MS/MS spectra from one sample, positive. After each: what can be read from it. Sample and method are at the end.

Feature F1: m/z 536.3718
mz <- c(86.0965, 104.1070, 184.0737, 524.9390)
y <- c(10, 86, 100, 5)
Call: Likely the lipid LPC 19:1 (C27H54NO7P, [M+H]+). Observed at 6.6 min.
Annotated peaks: 86.0965 C5H12N+; 104.1070 C5H14NO+; 184.0737 C5H15NO4P+

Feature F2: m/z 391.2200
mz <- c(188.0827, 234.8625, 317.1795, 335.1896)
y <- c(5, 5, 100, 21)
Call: Ion formula probably C19H32N2NaO5+. Some main peaks are unassigned, so the spectrum may be mixed. Observed at 6.8 min.

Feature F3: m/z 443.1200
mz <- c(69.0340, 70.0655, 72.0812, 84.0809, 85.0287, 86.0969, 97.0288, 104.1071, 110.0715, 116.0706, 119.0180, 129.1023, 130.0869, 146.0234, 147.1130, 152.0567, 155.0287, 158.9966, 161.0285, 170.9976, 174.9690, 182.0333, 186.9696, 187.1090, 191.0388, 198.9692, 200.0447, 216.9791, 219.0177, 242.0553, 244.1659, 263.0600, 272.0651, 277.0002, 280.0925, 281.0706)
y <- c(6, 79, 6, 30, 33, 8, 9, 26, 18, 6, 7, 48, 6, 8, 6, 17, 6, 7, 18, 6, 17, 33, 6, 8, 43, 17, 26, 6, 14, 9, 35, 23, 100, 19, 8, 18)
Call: Small ions: 147.1130 C6H15N2O2+, 130.0869 C6H12NO2+, 129.1023 C6H13N2O+, 116.0706 C5H10NO2+, 110.0715 C5H8N3+, 104.1071 C5H14NO+, 97.0288 C5H5O2+, 86.0969 C5H12N+, 85.0287 C4H5O2+, 84.0809 C5H10N+, 72.0812 C4H10N+, 70.0655 C4H8N+, 69.0340 C4H5O+. Observed at 0.4 min.

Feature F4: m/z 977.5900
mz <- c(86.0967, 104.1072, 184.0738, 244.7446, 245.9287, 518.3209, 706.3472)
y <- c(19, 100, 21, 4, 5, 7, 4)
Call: Small ions: 104.1072 C5H14NO+, 86.0967 C5H12N+. Observed at 6.3 min.

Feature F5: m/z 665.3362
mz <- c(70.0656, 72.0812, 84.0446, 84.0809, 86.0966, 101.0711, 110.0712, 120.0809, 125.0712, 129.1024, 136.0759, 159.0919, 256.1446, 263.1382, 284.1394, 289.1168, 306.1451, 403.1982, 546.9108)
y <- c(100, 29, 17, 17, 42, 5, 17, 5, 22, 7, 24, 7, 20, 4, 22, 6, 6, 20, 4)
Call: Small ions: 159.0919 C10H11N2+, 136.0759 C8H10NO+, 129.1024 C6H13N2O+, 125.0712 C6H9N2O+, 120.0809 C8H10N+, 110.0712 C5H8N3+, 101.0711 C4H9N2O+, 86.0966 C5H12N+, 84.0809 C5H10N+, 84.0446 C4H6NO+, 72.0812 C4H10N+, 70.0656 C4H8N+. Observed at 3.1 min.

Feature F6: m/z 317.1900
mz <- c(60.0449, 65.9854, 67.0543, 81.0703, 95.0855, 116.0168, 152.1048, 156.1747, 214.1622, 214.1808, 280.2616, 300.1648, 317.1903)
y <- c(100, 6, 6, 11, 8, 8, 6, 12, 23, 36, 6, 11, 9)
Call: Candidate ion formulas, none certain: C15H29N2O3S+ (score 0.84, explains 77%). If right, neutral C15H28N2O3S, [M+H]+. If C15H29N2O3S+: assigned ions: 214.1808 C12H24NO2+, 214.1622 C12H24NS+, 156.1747 C10H22N+, 116.0168 C4H6NOS+, 95.0855 C7H11+, 81.0703 C6H9+, 67.0543 C5H7+, 60.0449 C2H6NO+. Mass differences fit NH3 to 300.1648. Observed at 5.3 min.

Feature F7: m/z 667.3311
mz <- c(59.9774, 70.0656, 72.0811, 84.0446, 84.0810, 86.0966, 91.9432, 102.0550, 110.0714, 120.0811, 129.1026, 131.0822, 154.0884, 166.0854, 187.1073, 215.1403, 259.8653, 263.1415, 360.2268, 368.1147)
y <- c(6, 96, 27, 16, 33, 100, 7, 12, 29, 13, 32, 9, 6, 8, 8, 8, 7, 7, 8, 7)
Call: Small ions: 131.0822 C5H11N2O2+, 129.1026 C6H13N2O+, 120.0811 C8H10N+, 110.0714 C5H8N3+, 102.0550 C4H8NO2+, 86.0966 C5H12N+, 84.0810 C5H10N+, 84.0446 C4H6NO+, 72.0811 C4H10N+, 70.0656 C4H8N+. Observed at 2.7 min.

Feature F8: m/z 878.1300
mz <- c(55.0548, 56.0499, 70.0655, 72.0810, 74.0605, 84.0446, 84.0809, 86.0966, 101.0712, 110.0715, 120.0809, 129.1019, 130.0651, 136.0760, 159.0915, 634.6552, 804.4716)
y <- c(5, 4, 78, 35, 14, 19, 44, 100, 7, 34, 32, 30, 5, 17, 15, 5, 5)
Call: Small ions: 159.0915 C10H11N2+, 136.0760 C8H10NO+, 120.0809 C8H10N+, 110.0715 C5H8N3+, 101.0712 C4H9N2O+, 86.0966 C5H12N+, 84.0809 C5H10N+, 84.0446 C4H6NO+, 74.0605 C3H8NO+, 72.0810 C4H10N+, 70.0655 C4H8N+. Observed at 5.0 min.

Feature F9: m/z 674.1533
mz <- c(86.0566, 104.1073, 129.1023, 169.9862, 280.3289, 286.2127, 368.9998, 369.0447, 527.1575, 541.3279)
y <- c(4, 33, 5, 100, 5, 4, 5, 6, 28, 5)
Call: Small ions: 129.1023 C6H13N2O+, 104.1073 C5H14NO+. Observed at 0.3 min.

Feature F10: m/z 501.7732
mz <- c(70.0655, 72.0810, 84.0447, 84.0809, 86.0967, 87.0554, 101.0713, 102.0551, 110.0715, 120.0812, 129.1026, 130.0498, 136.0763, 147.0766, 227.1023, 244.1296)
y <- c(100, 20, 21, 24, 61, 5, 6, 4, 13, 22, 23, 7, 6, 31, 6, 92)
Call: Small ions: 147.0766 C5H11N2O3+, 136.0763 C8H10NO+, 130.0498 C5H8NO3+, 129.1026 C6H13N2O+, 120.0812 C8H10N+, 110.0715 C5H8N3+, 101.0713 C4H9N2O+, 87.0554 C3H7N2O+, 86.0967 C5H12N+, 84.0809 C5H10N+, 84.0447 C4H6NO+, 72.0810 C4H10N+, 70.0655 C4H8N+. Observed at 2.4 min.

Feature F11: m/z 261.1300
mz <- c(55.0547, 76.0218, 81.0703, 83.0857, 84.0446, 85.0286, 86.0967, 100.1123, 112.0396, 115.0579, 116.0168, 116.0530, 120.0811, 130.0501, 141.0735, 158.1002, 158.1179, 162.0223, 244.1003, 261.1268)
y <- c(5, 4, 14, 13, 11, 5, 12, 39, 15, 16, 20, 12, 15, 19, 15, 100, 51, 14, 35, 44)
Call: Small ions: 83.0857 C6H11+, 81.0703 C6H9+, 55.0547 C4H7+. Observed at 3.2 min.

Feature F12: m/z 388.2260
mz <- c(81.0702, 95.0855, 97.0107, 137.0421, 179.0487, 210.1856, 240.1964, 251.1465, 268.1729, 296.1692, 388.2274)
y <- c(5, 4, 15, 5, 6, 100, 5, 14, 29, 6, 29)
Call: Candidate ion formulas, none certain: C18H34N3O4S+ (score 0.52, explains 97%). If right, neutral C18H33N3O4S, [M+H]+. If C18H34N3O4S+: peaks explained: 296.1692 C16H26NO2S+, 268.1729 C15H26NOS+, 251.1465 C15H23OS+, 240.1964 C14H26NO2+, 210.1856 C13H24NO+, 137.0421 C8H9S+, 97.0107 C5H5S+, 95.0855 C7H11+, 81.0702 C6H9+. Observed at 3.9 min.

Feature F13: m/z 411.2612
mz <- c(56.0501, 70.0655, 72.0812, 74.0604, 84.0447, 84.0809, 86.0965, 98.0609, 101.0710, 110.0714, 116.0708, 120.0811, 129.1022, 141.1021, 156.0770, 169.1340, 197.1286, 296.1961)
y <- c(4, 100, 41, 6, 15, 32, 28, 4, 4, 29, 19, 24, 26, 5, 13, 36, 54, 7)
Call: Small ions: 169.1340 C9H17N2O+, 156.0770 C6H10N3O2+, 129.1022 C6H13N2O+, 120.0811 C8H10N+, 116.0708 C5H10NO2+, 110.0714 C5H8N3+, 86.0965 C5H12N+, 84.0809 C5H10N+, 84.0447 C4H6NO+, 74.0604 C3H8NO+, 72.0812 C4H10N+, 70.0655 C4H8N+. Observed at 2.4 min.

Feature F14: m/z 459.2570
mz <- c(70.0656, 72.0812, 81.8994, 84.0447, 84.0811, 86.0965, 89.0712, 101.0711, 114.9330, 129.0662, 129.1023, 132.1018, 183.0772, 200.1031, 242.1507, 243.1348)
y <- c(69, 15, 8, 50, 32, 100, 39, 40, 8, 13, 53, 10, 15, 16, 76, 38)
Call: Ion formula probably C19H35N6O7+. Observed at 0.6 min.
Annotated peaks: 70.0656 C4H8N+; 72.0812 C4H10N+; 84.0447 C4H6NO+; 84.0811 C5H10N+; 86.0965 C5H12N+; 89.0712 C3H9N2O+; 101.0711 C4H9N2O+; 129.0662 C5H9N2O2+; 129.1023 C6H13N2O+; 132.1018 C6H14NO2+; 183.0772 C8H11N2O3+; 200.1031 C8H14N3O3+; 242.1507 C11H20N3O3+

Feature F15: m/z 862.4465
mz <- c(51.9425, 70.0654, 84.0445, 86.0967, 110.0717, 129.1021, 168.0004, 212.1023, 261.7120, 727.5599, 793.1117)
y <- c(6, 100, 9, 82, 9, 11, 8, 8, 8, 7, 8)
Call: Small ions: 110.0717 C5H8N3+, 86.0967 C5H12N+, 84.0445 C4H6NO+, 70.0654 C4H8N+. Observed at 3.1 min.

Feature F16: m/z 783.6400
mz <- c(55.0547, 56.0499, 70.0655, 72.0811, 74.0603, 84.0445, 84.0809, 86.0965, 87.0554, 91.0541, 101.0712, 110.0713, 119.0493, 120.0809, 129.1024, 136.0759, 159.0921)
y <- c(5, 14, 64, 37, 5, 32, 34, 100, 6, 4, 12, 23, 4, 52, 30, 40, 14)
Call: Small ions: 159.0921 C10H11N2+, 136.0759 C8H10NO+, 129.1024 C6H13N2O+, 120.0809 C8H10N+, 110.0713 C5H8N3+, 101.0712 C4H9N2O+, 87.0554 C3H7N2O+, 86.0965 C5H12N+, 84.0809 C5H10N+, 84.0445 C4H6NO+, 74.0603 C3H8NO+, 72.0811 C4H10N+, 70.0655 C4H8N+, 56.0499 C3H6N+, 55.0547 C4H7+. Observed at 5.2 min.

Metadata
Sample origin: Mus musculus
MS platform: Q Exactive
Study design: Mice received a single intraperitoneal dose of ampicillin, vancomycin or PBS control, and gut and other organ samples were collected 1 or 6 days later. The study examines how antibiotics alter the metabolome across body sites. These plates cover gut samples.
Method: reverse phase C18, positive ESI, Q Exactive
Material: stomach
Extract: methanol-water (1:1)
Data set: ABX 3D Mouse Plates 1-16
Tags: 3DMouse
